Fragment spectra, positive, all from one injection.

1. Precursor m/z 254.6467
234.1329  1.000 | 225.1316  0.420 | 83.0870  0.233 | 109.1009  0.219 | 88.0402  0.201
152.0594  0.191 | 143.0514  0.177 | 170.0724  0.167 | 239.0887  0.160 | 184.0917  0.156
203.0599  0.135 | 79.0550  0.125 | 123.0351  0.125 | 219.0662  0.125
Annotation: Unassigned. Retention 316 s.

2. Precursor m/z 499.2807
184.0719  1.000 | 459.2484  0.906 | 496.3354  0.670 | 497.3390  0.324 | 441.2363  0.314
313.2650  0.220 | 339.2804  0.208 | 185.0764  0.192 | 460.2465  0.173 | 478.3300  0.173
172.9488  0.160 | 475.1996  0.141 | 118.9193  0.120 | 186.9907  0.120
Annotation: No confident match or formula. Retention 363 s.

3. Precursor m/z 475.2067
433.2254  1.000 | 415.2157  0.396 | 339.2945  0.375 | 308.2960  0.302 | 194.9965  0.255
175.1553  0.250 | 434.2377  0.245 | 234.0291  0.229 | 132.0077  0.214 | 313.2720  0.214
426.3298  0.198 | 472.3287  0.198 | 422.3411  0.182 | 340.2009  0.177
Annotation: Not annotated. Retention 364 s.

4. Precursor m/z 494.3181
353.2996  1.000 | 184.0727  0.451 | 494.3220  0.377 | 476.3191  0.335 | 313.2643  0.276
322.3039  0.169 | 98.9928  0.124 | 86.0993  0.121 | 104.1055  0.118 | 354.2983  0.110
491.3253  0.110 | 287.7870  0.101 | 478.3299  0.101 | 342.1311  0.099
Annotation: Precursor loses C2H8NO4P to 353.2996. Retention 391 s.

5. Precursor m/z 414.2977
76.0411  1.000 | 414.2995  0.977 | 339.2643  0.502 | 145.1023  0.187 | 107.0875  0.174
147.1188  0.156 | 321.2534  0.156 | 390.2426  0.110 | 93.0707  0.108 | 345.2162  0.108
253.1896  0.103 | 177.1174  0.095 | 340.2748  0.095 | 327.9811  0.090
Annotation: Precursor loses C2H5NO2 to 339.2643. By mass alone: 145.1023 C11H13+, 93.0707 C7H9+. Retention 410 s.

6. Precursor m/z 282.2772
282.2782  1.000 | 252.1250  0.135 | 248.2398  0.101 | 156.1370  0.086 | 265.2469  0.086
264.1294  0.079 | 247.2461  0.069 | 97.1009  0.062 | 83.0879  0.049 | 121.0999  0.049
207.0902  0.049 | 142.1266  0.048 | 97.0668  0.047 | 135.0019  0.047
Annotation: Ion formula C18H36NO+; adduct and structure open. This scan alone may not settle the call. Retention 426 s.

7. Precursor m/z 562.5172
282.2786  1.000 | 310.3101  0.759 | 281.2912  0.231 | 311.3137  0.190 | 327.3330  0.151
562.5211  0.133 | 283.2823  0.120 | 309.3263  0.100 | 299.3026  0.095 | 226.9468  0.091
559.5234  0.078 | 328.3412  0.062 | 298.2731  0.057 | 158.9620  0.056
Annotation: Formula candidates: C36H68NO3+ (score 0.13, explains 33%). Retention 533 s.

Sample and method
Source: Homo sapiens
MS platform: impact
Run details: time: day 2; method: C18 reverse phase, ESI positive, Maxis Impact HD; extract: ethanol-water (9:1); clinical group: healthy; material: feces
Title: Malawi Legume Study
Tags: Stool, metabolomics
